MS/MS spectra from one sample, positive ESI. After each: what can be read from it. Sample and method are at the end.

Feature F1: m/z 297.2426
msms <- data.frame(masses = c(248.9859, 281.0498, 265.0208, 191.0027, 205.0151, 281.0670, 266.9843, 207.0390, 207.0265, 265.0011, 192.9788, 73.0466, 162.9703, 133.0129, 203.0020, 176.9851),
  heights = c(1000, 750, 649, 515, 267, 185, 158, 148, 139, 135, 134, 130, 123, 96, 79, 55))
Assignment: Likely siloxane background ion. tR 23.9 min.

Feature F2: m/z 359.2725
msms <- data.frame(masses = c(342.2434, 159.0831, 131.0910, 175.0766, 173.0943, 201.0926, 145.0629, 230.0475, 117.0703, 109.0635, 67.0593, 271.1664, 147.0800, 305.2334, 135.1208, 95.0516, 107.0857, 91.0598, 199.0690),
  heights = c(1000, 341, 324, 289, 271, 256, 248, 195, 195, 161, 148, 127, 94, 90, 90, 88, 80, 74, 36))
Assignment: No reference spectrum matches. Formula: undetermined. By mass alone: 117.0703 C9H9+, 107.0857 C8H11+. tR 24.0 min.

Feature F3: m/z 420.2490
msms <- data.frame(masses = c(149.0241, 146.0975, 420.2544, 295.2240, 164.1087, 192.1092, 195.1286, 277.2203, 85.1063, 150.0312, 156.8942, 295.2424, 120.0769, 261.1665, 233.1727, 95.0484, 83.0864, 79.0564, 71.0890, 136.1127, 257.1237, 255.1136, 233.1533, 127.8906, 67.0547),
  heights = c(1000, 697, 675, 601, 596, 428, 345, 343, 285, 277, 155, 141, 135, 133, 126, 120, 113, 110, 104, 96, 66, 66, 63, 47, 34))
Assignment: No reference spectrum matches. Formula: undetermined. By mass alone: 146.0975 C10H12N+, 136.1127 C9H14N+, 83.0864 C6H11+. tR 24.2 min.

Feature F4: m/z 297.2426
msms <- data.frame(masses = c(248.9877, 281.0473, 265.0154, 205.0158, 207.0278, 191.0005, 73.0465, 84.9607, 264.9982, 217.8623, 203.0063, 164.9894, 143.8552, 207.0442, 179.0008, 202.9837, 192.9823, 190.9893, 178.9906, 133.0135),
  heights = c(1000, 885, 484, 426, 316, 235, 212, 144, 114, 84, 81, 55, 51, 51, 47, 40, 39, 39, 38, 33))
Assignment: Likely siloxane background ion. tR 24.2 min.

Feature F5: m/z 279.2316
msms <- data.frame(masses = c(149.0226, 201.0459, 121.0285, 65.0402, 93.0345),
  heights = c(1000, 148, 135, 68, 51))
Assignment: Tentative composition C18H31O2+. The call may need more than this one scan. Much of the strong signal is not assigned to this ion. tR 24.2 min.

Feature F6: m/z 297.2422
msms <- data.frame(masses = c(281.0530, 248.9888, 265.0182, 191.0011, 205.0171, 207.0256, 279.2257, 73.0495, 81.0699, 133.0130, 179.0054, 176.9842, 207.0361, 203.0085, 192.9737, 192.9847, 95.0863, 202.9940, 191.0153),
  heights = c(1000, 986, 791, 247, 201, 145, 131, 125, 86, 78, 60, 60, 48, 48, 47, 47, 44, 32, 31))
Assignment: Likely siloxane background ion. tR 24.3 min.

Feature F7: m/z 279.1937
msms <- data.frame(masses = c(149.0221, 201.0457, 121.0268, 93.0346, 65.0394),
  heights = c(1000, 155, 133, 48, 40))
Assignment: Tentative composition C17H27O3+. A better scan would help confirm this. tR 24.4 min.

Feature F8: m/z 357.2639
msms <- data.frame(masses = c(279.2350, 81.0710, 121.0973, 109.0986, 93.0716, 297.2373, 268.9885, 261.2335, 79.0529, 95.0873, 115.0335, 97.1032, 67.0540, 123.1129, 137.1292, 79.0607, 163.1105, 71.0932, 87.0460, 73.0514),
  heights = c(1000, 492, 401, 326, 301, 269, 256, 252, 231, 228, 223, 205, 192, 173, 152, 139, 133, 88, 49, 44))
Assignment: Tentative composition C20H37O5+. A better scan would help confirm this. Much of the strong signal is not assigned to this ion. tR 24.4 min.

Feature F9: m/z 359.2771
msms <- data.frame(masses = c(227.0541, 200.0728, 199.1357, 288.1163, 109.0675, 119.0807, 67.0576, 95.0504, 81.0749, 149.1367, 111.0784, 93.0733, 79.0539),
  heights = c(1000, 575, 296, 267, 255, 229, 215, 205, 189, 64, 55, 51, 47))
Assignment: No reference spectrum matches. Formula: undetermined. By mass alone: 119.0807 C4H11N2O2+, 95.0504 C6H7O+. tR 24.4 min.

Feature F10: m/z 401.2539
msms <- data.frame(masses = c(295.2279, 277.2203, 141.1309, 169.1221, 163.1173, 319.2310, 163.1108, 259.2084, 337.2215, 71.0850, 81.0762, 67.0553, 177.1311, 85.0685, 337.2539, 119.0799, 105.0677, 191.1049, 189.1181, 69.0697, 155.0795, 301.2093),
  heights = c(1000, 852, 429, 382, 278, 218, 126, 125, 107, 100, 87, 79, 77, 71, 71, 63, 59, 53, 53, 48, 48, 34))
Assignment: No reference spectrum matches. Formula: undetermined. By mass alone: 71.0850 C5H11+, 67.0553 C5H7+. tR 24.6 min.

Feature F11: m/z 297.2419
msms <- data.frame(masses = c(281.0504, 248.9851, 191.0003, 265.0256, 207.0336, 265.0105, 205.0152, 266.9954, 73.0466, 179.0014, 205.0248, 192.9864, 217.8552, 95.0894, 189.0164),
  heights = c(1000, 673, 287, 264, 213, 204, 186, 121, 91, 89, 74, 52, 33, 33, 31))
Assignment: Likely siloxane background ion. tR 24.6 min.

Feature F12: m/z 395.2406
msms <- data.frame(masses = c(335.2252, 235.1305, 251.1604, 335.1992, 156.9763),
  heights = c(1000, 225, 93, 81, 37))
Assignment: Tentative composition C20H36NaO6+. A better scan would help confirm this. tR 24.8 min.

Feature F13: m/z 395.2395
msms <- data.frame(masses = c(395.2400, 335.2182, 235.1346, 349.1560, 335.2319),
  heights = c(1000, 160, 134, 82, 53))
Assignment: Tentative composition C20H36NaO6+. tR 24.8 min.

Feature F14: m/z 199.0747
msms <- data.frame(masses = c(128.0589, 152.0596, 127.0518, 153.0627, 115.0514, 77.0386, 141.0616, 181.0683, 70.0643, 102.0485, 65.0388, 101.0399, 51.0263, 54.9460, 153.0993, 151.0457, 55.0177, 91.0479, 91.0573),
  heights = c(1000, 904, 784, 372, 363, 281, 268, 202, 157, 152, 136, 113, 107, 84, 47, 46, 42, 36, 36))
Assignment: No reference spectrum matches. Formula: undetermined. By mass alone: 101.0399 C8H5+, 77.0386 C6H5+, 70.0643 C4H8N+, 65.0388 C5H5+. tR 25.0 min.

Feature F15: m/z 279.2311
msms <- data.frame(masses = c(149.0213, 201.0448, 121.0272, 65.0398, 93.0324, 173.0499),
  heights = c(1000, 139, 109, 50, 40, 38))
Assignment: Tentative composition C18H31O2+. The call may need more than this one scan. Much of the strong signal is not assigned to this ion. tR 25.0 min.

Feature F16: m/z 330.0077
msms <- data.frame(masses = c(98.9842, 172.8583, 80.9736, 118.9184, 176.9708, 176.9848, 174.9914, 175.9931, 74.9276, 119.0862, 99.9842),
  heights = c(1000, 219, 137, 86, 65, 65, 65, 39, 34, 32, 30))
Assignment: Likely inorganic or metal-containing ion. tR 25.1 min.

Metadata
Source given for the study: vinegar
Instrument: Agilent 5977B,  TripleTOF5600
Material: commercial vinegar
Data set: Comprehensive Metabolomic Comparison of Five Cereal Vinegars Using Non-Targeted and Chemical Isotope Labeling LC-MS Analysis
